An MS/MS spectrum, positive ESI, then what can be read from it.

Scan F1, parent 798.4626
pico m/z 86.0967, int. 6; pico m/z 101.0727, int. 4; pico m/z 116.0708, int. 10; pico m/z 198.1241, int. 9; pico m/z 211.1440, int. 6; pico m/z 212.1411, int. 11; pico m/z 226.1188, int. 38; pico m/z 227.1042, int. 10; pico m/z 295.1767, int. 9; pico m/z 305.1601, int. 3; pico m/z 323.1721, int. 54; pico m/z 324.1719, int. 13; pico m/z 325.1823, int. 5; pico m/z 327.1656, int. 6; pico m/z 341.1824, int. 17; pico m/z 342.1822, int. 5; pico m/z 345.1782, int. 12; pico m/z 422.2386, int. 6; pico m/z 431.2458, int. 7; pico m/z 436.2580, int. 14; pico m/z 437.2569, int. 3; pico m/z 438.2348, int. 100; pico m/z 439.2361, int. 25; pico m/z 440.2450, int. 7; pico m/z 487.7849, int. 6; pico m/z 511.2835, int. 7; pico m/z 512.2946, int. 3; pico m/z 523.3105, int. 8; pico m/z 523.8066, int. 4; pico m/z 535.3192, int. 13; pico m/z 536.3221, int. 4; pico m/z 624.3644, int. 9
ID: Fragments with one fitting formula: 116.0708 C5H10NO2+, 86.0967 C5H12N+. No confident formula. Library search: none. RT 215 s.

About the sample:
Sample origin: Homo sapiens
Acquired on: maXis
Study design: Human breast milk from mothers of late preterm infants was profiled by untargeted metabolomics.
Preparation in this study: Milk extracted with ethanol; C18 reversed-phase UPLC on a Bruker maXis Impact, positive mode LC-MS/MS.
Sample metadata: extract: ethanol; clinical group: healthy; material: breast milk; method: C18 RP-UPLC, positive mode, Bruker maXis Impact
